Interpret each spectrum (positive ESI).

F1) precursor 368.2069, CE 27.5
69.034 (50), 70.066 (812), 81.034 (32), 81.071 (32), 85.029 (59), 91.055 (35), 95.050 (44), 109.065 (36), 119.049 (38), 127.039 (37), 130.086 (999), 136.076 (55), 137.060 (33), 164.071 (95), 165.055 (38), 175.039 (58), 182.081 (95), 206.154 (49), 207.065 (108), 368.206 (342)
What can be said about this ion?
Ion C19H30NO6+, likely [M+H]+ of C19H29NO6; structure open.

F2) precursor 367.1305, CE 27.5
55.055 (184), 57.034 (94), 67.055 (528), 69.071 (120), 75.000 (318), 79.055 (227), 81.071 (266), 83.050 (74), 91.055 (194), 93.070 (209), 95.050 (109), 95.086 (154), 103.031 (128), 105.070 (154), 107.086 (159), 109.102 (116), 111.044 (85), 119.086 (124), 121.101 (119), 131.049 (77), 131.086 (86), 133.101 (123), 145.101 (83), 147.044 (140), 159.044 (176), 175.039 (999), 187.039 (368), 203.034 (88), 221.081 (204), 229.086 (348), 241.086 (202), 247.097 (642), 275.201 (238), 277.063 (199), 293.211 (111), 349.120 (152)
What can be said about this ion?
Neutral losses: H2O to 349.120. Low-mass fragments fit 133.101 C10H13+, 121.101 C9H13+, 119.086 C9H11+, 107.086 C8H11+, 105.070 C8H9+, 95.086 C7H11+, 93.070 C7H9+, 91.055 C7H7+. Commonly read as 91.055 (benzyl or tropylium), though other structures fit. No formula scored well. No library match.

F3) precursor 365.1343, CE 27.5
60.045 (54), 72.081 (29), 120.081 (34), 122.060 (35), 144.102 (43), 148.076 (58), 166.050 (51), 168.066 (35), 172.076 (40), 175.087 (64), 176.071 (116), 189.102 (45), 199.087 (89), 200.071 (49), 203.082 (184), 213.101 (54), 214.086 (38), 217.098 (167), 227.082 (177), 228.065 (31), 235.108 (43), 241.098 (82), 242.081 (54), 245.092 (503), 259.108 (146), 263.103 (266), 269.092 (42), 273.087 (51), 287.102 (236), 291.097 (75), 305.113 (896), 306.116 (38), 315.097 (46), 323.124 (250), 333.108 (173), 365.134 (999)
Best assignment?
Neutral losses: CH4O to 333.108, C2H2O to 323.124, C2H4O2 to 305.113, C6H10O5 to 203.082. Main product ions: 305.113 C15H17N2O5+, 245.092 C13H13N2O3+. Ion C17H21N2O7+, likely [M+H]+ of C17H20N2O7; structure open.

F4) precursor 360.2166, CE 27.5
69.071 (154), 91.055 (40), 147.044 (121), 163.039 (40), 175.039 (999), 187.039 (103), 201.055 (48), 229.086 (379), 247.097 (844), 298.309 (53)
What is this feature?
Fragment formulas: 247.097 C14H15O4+, 229.086 C14H13O3+, 175.039 C10H7O3+, 69.071 C5H9+. Ion C21H30NO4+, likely [M+NH4]+ of C21H26O4; structure open.

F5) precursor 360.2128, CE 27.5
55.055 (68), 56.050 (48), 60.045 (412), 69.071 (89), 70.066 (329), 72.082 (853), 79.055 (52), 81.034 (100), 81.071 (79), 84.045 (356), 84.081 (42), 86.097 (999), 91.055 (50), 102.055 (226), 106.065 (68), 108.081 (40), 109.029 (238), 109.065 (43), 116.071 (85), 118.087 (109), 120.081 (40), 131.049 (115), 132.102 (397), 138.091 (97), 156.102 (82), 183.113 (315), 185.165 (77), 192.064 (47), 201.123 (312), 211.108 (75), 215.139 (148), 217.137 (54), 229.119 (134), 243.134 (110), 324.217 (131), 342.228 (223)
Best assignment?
Assigned ions: 132.102 C6H14NO2+, 86.097 C5H12N+, 84.045 C4H6NO+, 72.082 C4H10N+, 70.066 C4H8N+, 60.045 C2H6NO+. Tentatively Glu-Val-Leu, CC(C)CC(NC(=O)C(NC(=O)C(N)CCC(=O)O)C(C)C)C(=O)O or a related isomer (C16H29N3O6, [M+H]+).
Chance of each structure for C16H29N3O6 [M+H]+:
  Glu-Val-Ile, CCC(C)C(NC(=O)C(NC(=O)C(N)CCC(=O)O)C(C)C)C(=O)O 30%
  Glu-Val-Leu, CC(C)CC(NC(=O)C(NC(=O)C(N)CCC(=O)O)C(C)C)C(=O)O 10%
  not listed 60%

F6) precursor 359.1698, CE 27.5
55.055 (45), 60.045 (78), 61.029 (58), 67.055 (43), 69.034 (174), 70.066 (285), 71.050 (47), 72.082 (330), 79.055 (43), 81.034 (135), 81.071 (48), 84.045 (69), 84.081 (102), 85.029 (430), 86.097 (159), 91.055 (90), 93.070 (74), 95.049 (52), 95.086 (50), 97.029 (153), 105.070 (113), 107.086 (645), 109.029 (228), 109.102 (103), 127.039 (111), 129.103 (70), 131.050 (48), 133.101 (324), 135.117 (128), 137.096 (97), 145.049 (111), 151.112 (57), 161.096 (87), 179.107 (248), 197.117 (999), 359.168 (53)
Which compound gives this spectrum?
Neutral losses: C6H10O5 to 197.117, C6H12O6 to 179.107. Low-mass fragments fit 145.049 C6H9O4+, 135.117 C10H15+, 133.101 C10H13+, 127.039 C6H7O3+, 109.029 C6H5O2+, 107.086 C8H11+, 105.070 C8H9+, 97.029 C5H5O2+. No formula scored well. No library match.

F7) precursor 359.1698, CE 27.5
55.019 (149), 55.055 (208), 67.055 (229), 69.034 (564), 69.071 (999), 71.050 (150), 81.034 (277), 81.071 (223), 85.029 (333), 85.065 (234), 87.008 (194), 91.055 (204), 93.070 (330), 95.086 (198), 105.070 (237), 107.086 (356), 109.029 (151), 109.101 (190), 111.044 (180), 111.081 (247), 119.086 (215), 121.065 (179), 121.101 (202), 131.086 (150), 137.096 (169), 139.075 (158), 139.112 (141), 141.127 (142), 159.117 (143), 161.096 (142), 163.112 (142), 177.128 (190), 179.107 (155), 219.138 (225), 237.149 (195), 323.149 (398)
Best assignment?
Neutral losses: 2 H2O to 323.149, C6H12O6 to 179.107. Ion C17H27O8+, likely [M+H]+ of C17H26O8; structure open.

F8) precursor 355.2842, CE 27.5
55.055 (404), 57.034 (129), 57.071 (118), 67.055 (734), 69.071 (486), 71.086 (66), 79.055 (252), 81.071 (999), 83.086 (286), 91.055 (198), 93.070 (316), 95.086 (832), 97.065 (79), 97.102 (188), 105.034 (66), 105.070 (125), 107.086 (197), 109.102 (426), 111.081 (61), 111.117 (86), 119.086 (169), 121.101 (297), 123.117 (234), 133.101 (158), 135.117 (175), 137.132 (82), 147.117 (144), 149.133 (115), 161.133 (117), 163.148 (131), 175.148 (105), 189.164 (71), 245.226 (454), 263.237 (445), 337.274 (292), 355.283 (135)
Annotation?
Neutral losses: H2O to 337.274. Composition C21H39O4+; not identified further.

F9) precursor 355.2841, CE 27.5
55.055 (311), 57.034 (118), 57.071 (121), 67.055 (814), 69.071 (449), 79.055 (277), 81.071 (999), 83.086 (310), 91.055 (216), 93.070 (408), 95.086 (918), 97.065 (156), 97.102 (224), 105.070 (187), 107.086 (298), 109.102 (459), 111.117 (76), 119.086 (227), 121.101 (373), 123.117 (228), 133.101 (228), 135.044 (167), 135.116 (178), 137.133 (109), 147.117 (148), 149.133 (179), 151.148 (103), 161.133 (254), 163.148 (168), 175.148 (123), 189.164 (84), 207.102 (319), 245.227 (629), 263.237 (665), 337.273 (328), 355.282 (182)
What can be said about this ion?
Neutral losses: H2O to 337.273. Ion C21H39O4+, likely [M+H]+ of C21H38O4; structure open.

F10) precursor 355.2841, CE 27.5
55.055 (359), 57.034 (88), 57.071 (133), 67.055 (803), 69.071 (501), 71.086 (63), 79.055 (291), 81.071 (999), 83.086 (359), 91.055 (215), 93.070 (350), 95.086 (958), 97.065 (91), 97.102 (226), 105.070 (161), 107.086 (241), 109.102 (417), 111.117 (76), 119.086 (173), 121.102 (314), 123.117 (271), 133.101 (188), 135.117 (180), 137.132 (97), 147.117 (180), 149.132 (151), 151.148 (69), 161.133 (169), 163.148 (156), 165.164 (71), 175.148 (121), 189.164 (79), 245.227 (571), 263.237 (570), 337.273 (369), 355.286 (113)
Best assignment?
Neutral losses: H2O to 337.273. Ion C21H39O4+, likely [M+H]+ of C21H38O4; structure open.

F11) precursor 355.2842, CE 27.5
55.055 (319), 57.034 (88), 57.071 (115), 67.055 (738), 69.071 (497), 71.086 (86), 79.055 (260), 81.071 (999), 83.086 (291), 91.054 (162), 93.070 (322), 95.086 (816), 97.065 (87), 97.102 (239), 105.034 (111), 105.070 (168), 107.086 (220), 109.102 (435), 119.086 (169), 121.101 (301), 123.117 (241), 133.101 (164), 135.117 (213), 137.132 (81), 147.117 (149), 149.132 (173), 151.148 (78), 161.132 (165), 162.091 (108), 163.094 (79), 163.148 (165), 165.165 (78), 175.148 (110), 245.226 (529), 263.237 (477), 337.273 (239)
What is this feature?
Neutral losses: H2O to 337.273. Fragments: 95.086 C7H11+, 81.071 C6H9+, 67.055 C5H7+. Ion C21H39O4+, likely [M+H]+ of C21H38O4; structure open.

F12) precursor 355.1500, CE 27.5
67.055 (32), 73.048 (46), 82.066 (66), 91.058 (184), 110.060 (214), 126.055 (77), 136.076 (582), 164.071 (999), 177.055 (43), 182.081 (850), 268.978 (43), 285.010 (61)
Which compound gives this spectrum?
Tentative composition C16H23N2O7+. This spectrum alone may not be enough to confirm it.

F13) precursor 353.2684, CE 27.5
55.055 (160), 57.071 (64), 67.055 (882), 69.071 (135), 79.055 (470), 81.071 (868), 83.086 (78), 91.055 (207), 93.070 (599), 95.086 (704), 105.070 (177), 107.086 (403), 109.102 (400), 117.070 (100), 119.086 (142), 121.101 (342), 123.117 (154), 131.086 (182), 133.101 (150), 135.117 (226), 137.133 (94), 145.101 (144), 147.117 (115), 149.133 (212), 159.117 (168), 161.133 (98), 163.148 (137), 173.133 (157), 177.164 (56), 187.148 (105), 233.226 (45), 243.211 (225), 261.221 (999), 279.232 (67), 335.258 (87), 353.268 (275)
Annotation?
Fragments: 261.221 C18H29O+, 95.086 C7H11+, 81.071 C6H9+, 67.055 C5H7+. A weak lead: MG 18:3, C21H36O4, [M+H]+.

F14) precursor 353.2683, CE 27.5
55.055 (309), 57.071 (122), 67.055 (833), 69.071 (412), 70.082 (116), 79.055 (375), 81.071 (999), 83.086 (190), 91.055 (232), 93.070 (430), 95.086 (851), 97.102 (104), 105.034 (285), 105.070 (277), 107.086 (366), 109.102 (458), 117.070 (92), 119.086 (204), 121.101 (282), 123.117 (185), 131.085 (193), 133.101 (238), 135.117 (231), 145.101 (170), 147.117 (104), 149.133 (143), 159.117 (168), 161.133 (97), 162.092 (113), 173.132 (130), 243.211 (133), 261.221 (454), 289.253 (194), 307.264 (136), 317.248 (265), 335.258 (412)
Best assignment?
Neutral losses: H2O to 335.258, 2 H2O to 317.248, CH2O2 to 307.264, CH2O2 + H2O to 289.253. A weak lead: MG 18:3, C21H36O4, [M+H]+.

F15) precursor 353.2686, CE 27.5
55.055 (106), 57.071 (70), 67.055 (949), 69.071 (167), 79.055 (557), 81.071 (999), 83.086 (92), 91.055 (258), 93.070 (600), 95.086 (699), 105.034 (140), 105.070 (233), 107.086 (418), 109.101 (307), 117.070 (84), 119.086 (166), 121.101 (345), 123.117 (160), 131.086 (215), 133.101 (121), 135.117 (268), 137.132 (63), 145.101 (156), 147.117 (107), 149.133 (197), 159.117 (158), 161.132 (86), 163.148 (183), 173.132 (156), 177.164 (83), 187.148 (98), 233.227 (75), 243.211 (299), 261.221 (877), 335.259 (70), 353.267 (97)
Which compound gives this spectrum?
Assigned ions: 261.221 C18H29O+, 81.071 C6H9+, 67.055 C5H7+. A weak lead: MG 18:3, C21H36O4, [M+H]+.

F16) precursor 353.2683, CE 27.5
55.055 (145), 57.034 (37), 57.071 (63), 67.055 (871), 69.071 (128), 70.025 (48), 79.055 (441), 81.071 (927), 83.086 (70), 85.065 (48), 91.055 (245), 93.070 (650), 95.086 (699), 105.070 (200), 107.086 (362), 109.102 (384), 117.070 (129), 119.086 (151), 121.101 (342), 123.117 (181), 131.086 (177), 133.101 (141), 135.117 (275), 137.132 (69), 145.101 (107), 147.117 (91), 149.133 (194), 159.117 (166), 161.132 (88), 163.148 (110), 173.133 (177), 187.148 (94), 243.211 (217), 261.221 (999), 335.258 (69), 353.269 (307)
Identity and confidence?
Fragments: 261.221 C18H29O+, 81.071 C6H9+, 67.055 C5H7+. A weak lead: MG 18:3, C21H36O4, [M+H]+.

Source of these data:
Species named by the depositors: Citrus trifoliata
Instrument: Q Exactive
Dataset: Reference metabolome of Citrus trifoliata, several tissues, redundant spectra removed
